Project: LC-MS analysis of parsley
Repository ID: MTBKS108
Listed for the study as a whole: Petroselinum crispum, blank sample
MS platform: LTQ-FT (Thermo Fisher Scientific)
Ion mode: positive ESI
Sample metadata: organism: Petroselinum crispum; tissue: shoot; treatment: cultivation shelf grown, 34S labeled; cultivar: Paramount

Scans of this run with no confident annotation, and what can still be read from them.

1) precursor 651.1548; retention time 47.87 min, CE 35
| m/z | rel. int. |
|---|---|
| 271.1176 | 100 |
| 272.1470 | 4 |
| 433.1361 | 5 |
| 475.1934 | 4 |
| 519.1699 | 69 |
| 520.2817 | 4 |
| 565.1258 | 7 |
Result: Best ion formula, uncertain: C29H31O17+. A better scan would help confirm this.
Peak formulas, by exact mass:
- 271.1176 = C13H19O6+
- 433.1361 = C18H25O12+
Possible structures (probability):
- 13% Apigenin 7-O-(6''-malonyl-apiosyl-glucoside), O=C(O)CC(=O)OCC1OC(OCC2OC(Oc3cc(O)c4c(=O)cc(-c5ccc(O)cc5)oc4c3)C(O)C(O)C2O)C(O)C1O as [M+H]+
- 5% O=C(O)CC(=O)OCC1OC(Oc2cc3c(O)cc(O)cc3[o+]c2-c2ccc(O)cc2)C(OC2OCC(O)C(O)C2O)C(O)C1O as [M]+
- 5% Malonylapiin, O=C(O)CC(=O)OCC1OC(Oc2cc(O)c3c(=O)cc(-c4ccc(O)cc4)oc3c2)C(OC2OCC(O)(CO)C2O)C(O)C1O as [M+H]+
- 77% not listed

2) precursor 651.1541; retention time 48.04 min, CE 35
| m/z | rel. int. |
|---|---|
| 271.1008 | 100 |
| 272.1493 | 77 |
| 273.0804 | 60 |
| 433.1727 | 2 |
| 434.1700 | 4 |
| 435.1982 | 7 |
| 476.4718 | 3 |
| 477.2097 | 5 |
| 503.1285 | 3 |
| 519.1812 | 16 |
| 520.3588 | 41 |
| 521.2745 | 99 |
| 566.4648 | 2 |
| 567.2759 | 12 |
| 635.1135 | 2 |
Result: Best ion formula, uncertain: C29H31O17+. A better scan would help confirm this. Some main peaks are unassigned, so the spectrum may be mixed.

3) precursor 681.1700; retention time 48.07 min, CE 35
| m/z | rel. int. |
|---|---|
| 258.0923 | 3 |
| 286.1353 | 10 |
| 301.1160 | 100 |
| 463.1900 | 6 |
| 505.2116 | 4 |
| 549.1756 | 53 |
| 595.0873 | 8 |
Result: Formula candidates: C36H29N2O12+ (score 0.16, explains 86%).

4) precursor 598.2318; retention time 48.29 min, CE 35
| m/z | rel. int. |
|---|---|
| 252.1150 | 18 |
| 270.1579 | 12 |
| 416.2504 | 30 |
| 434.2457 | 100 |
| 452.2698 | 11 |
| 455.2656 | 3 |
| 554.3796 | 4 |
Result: Formula candidates: C32H35F3N3O3S+ (score 0.36, explains 90%).

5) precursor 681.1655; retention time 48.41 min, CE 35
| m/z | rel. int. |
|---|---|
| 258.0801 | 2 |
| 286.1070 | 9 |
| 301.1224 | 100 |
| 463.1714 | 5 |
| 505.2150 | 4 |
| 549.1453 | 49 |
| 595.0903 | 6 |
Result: Formula candidates: C24H34N4O17P+ (score 0.13, explains 92%).

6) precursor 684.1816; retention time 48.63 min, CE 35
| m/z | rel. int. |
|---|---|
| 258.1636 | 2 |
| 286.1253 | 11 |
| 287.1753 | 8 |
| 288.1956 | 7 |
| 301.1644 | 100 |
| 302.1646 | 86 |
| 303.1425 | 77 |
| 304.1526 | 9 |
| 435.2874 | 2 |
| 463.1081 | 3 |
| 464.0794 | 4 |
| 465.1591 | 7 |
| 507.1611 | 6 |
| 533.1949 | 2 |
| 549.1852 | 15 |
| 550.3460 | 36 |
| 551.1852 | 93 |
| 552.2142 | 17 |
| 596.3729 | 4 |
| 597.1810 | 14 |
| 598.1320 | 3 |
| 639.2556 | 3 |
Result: No confident match or formula.

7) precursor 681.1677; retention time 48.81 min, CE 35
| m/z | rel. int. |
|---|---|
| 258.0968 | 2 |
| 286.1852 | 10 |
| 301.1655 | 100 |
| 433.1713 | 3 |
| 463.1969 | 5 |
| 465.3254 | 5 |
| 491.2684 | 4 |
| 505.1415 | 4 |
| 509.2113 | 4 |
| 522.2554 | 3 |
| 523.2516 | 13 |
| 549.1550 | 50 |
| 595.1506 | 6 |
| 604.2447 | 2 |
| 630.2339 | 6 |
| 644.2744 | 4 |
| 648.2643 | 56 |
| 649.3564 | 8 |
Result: Best ion formula, uncertain: C30H33O18+. A better scan would help confirm this.

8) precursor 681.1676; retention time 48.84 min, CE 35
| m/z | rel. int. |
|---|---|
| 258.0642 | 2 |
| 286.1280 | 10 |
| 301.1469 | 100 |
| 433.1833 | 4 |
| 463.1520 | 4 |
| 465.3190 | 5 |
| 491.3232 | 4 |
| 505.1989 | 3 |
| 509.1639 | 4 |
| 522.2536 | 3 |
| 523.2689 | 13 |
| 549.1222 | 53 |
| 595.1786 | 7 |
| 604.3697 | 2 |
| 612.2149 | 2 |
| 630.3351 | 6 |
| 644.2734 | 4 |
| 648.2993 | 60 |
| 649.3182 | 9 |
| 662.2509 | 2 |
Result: Best ion formula, uncertain: C30H33O18+. A better scan would help confirm this.

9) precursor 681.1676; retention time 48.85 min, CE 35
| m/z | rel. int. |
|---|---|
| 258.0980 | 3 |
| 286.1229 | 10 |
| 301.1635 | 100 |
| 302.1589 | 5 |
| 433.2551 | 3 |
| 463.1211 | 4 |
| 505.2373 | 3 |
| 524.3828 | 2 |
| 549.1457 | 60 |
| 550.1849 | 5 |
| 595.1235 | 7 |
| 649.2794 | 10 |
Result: Best ion formula, uncertain: C30H33O18+. A better scan would help confirm this.
Peak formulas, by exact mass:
- 301.1635 = C15H25O6+
- 549.1457 = C22H29O16+
Possible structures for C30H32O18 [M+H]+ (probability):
- 11% Chrysoeriol 7-O-(6''-malonyl-apiosyl-glucoside), COc1cc(-c2cc(=O)c3c(O)cc(OC4OC(COC(=O)CC(=O)O)C(O)C(O)C4OC4OCC(O)(CO)C4O)cc3o2)ccc1O
- 3% COC(=O)C1OC(OC2C(Oc3cc(O)c4c(=O)cc(-c5ccc(OC)c(O)c5)oc4c3)OC(C(=O)OC)C(O)C2O)C(O)C(O)C1O
- 86% not listed

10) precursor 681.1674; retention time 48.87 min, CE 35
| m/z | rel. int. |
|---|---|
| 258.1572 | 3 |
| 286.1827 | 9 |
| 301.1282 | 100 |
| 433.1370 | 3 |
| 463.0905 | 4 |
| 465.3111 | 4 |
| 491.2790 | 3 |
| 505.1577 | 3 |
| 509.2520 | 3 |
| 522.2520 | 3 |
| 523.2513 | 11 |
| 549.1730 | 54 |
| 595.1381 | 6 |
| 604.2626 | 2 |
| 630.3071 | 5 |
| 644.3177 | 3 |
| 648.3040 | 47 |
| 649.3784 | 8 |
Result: Best ion formula, uncertain: C30H33O18+. A better scan would help confirm this. Some main peaks are unassigned, so the spectrum may be mixed.

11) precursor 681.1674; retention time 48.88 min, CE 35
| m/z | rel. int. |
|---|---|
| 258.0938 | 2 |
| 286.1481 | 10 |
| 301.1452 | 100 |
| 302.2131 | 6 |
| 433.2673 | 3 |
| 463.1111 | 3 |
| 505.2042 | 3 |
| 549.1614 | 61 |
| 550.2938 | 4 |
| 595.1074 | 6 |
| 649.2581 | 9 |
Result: Best ion formula, uncertain: C30H33O18+. A better scan would help confirm this.

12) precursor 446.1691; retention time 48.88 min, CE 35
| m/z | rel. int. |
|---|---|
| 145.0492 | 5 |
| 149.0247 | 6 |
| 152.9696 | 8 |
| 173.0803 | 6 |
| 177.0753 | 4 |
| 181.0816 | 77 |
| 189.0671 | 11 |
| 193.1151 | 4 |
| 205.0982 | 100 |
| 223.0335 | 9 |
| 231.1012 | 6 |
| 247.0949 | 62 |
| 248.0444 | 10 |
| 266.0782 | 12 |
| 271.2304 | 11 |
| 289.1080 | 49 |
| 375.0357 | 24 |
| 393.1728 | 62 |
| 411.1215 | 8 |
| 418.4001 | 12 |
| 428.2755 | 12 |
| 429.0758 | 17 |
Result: Formula candidates: C18H29N3O8P+ (score 0.14, explains 64%).

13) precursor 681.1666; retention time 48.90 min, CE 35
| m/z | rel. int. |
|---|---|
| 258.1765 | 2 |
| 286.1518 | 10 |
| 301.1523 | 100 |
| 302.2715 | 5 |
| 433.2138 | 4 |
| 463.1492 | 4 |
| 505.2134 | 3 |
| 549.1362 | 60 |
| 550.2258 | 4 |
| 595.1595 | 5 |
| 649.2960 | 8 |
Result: Best ion formula, uncertain: C30H33O18+. A better scan would help confirm this. Some main peaks are unassigned, so the spectrum may be mixed.

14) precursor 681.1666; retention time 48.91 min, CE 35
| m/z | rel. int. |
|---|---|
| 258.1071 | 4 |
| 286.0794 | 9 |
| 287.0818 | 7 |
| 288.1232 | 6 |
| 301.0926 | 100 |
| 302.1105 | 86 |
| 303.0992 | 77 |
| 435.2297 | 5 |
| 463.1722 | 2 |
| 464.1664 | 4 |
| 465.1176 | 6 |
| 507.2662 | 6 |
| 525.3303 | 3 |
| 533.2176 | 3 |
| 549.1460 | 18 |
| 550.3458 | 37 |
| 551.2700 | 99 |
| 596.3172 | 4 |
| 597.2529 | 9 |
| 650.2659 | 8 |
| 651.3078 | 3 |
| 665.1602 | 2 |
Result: Best ion formula, uncertain: C30H33O18+. A better scan would help confirm this.

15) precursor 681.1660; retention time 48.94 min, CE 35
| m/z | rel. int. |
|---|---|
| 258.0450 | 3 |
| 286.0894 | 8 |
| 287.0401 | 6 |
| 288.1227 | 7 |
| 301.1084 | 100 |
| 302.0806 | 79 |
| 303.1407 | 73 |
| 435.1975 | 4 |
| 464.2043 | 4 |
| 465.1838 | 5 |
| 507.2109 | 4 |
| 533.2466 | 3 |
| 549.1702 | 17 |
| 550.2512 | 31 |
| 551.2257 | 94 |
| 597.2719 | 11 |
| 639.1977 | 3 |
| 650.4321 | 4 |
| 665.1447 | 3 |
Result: Best ion formula, uncertain: C30H33O18+. A better scan would help confirm this.

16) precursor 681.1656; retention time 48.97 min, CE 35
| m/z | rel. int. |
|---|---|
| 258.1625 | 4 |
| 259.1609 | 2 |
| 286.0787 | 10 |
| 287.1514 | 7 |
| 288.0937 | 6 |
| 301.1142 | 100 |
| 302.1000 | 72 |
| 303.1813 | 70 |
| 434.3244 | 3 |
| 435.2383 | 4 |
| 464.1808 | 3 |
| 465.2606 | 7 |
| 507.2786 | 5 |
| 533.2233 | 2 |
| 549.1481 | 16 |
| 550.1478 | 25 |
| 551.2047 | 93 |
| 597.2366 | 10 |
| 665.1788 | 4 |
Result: Best ion formula, uncertain: C30H33O18+. A better scan would help confirm this.
Peak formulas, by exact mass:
- 301.1142 = C10H21O10+
- 302.1000 = C13H18O8+•
- 550.1478 = C29H26O11+•
Possible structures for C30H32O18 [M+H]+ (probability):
- 11% Chrysoeriol 7-O-(6''-malonyl-apiosyl-glucoside), COc1cc(-c2cc(=O)c3c(O)cc(OC4OC(COC(=O)CC(=O)O)C(O)C(O)C4OC4OCC(O)(CO)C4O)cc3o2)ccc1O
- 3% COC(=O)C1OC(OC2C(Oc3cc(O)c4c(=O)cc(-c5ccc(OC)c(O)c5)oc4c3)OC(C(=O)OC)C(O)C2O)C(O)C(O)C1O
- 86% not listed

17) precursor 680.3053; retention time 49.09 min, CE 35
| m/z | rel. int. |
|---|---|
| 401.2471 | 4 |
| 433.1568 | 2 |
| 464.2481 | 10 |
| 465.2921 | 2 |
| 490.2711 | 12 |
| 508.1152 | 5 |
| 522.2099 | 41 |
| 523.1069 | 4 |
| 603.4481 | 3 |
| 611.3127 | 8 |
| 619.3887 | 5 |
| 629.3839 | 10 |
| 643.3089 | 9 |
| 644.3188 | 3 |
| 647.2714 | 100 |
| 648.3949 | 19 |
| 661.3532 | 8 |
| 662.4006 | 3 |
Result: Formula candidates: C35H47NNaO11+ (score 0.10, explains 57%).

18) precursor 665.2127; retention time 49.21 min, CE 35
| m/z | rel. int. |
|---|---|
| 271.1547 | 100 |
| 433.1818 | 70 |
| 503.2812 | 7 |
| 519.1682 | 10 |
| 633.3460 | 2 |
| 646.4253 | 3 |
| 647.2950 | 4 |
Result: Unknown.

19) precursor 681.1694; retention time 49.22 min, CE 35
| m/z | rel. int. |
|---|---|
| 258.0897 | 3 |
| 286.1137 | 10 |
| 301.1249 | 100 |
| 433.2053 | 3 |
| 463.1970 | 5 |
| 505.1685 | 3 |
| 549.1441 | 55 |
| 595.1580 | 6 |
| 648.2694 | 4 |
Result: Best ion formula, uncertain: C30H33O18+. A better scan would help confirm this.

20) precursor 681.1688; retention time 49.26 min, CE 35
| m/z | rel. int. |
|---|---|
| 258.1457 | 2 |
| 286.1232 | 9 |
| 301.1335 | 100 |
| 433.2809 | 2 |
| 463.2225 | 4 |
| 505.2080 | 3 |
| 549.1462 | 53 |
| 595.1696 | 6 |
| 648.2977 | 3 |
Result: Best ion formula, uncertain: C30H33O18+. A better scan would help confirm this. Some main peaks are unassigned, so the spectrum may be mixed.

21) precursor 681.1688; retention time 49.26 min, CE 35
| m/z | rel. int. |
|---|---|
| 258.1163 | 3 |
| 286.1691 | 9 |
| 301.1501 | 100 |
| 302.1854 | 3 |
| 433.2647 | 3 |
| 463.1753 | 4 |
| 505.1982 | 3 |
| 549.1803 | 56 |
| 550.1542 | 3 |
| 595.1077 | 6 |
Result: Best ion formula, uncertain: C30H33O18+. A better scan would help confirm this.

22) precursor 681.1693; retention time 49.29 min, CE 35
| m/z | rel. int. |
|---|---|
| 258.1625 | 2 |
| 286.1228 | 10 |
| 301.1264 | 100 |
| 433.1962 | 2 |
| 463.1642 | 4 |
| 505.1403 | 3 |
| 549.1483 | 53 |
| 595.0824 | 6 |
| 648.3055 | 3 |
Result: Best ion formula, uncertain: C30H33O18+. A better scan would help confirm this.
